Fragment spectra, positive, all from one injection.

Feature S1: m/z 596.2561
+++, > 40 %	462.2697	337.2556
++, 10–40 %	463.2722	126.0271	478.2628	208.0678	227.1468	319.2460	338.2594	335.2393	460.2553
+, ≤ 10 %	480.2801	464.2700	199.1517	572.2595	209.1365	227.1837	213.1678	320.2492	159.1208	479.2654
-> [M+H]+ of C26H45NO10S2; a weak lead is 3-Sulfocholyltaurine, CC(CCC(=O)NCCS(=O)(=O)O)C1CCC2C3C(O)CC4CC(OS(=O)(=O)O)CCC4(C)C3CC(O)C12C or something close to it. tR 250 s.
Ranked candidates for C26H45NO10S2 [M+H]+: 3-Sulfocholyltaurine, CC(CCC(=O)NCCS(=O)(=O)O)C1CCC2C3C(O)CC4CC(OS(=O)(=O)O)CCC4(C)C3CC(O)C12C: 0.40; CC(CCC(=O)NCCS(=O)(=O)O)C1CCC2C3C(OS(=O)(=O)O)CC4CC(O)CCC4(C)C3CC(O)C12C: 0.13; CC(CCC(=O)NCCS(=O)(=O)O)C1CCC2C3C(OS(=O)(=O)O)C(O)C4CC(O)CCC4(C)C3CCC12C: 0.06; not listed: 0.41
Peak assignments: 227.1837 = C14H27S+; 227.1468 = C13H23OS+; 213.1678 = C13H25S+; 209.1365 = C13H21S+; 199.1517 = C12H23S+; 159.1208 = C9H19S+

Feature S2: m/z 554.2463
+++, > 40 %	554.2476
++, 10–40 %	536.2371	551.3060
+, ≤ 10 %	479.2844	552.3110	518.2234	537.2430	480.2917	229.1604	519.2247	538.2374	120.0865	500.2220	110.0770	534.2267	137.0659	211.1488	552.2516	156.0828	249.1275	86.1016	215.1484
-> Mass differences fit H2O to 536.2371, 2 H2O to 518.2234. By mass alone: 156.0828 C11H10N+. No confident formula. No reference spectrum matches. tR 253 s.

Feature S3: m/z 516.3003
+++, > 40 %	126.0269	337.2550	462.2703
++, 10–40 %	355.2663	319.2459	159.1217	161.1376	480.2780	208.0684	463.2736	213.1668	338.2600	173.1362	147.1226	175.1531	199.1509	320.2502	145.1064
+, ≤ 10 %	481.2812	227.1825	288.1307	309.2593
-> The ion is C26H46NO7S+. tR 254 s.
Peak assignments: 480.2780 = C26H42NO5S+ loss of 2 H2O; 462.2703 = C26H40NO4S+ loss of 3 H2O; 309.2593 = C23H33+; 288.1307 = C13H22NO4S+; 173.1362 = C10H21S+; 161.1376 = C9H21S+; 159.1217 = C9H19S+; 147.1226 = C8H19S+; 145.1064 = C8H17S+

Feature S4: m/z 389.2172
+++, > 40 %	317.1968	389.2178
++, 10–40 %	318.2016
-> Ion C17H34NaO8+, likely [M+Na]+ of C17H34O8; structure open. A better scan would help confirm this. tR 251 s.
Ranked candidates for C17H34O8 [M+Na]+: CCCCOCCOCCOCCOCCOCCOCCC(=O)O: 0.23; not listed: 0.77

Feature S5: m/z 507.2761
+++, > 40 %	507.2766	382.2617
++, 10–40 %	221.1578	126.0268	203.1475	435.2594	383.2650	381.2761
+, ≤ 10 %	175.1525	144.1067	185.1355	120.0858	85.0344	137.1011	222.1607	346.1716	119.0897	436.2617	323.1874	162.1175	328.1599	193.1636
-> Best ion formula, uncertain: C23H43N2O8S+. tR 250 s.
Peak assignments: 507.2766 = precursor; 381.2761 = C21H37N2O4+; 346.1716 = C16H28NO5S+; 328.1599 = C16H26NO4S+; 323.1874 = C18H27O5+; 221.1578 = C11H25O2S+; 203.1475 = C11H23OS+; 185.1355 = C11H21S+; 120.0858 = C5H14NS+; 119.0897 = C6H15S+

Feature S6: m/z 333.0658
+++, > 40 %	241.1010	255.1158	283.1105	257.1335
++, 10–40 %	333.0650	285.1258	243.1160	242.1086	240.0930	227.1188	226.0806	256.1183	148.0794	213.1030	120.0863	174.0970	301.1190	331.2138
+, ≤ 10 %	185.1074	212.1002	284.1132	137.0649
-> Best ion formula, uncertain: C12H14N4NaO4S+. A better scan would help confirm this. Much of the strong signal is not assigned to this ion. tR 248 s.

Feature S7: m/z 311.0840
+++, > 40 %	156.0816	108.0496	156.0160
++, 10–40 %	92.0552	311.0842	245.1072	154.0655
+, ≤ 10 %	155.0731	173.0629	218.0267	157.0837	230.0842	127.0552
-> [M+H]+ of C12H14N4O4S, probably Sulfadimethoxine, COc1cc(NS(=O)(=O)c2ccc(N)cc2)nc(OC)n1. tR 247 s.
Ranked candidates for C12H14N4O4S [M+H]+: Sulfadimethoxine, COc1cc(NS(=O)(=O)c2ccc(N)cc2)nc(OC)n1: 0.77; sulphamoprine, COc1cc(OC)nc(NS(=O)(=O)c2ccc(N)cc2)n1: 0.09; Sulfadoxine, COc1ncnc(NS(=O)(=O)c2ccc(N)cc2)c1OC: 0.05; not listed: 0.09
Peak assignments: 311.0842 = precursor; 156.0816 = C11H10N+; 127.0552 = C10H7+; 108.0496 = C3H10NOS+

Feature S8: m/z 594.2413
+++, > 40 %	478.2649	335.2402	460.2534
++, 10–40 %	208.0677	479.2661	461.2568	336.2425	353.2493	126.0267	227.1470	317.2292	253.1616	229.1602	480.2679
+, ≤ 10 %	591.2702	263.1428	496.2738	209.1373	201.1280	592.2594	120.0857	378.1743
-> Ion C26H44NO10S2+, likely [M+H]+ of C26H43NO10S2; structure open. tR 245 s.
Ranked candidates for C26H43NO10S2 [M+H]+: CC(CCC(=O)NCCS(=O)(=O)O)C1CCC2C3C(=O)CC4CC(OS(=O)(=O)O)CCC4(C)C3CC(O)C12C (in silico): 0.04; CC(CCC(=O)NCCS(=O)(=O)O)C1CCC2C3C(OS(=O)(=O)O)CC4CC(=O)CCC4(C)C3CC(O)C12C (in silico): 0.03; CC(CCC(=O)NCCS(=O)(=O)O)C1CCC2C3C(O)CC4CC(=O)CCC4(C)C3CC(OS(=O)(=O)O)C12C (in silico): 0.03; not listed: 0.90
Peak assignments: 496.2738 = C26H42NO6S+ loss of H2O4S; 460.2534 = C22H38NO9+; 378.1743 = C20H28NO4S+; 353.2493 = C24H33O2+; 263.1428 = C19H19O+; 229.1602 = C16H21O+; 227.1470 = C13H23OS+; 209.1373 = C13H21S+; 201.1280 = C14H17O+; 120.0857 = C5H14NS+

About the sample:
Organism or sample type: Mus musculus
Mass spectrometer: impact
This injection: material: feces; time: day 24 post-infection; treatment: uninfected control; method: LC-MS C18 positive ESI, maXis Impact; infection phase: post; health: healthy; latitude and longitude as deposited: 32.84 N, 117.26 W; extract: 50% methanol
Tags: Chagas, fecal, Trypanosoma cruzi
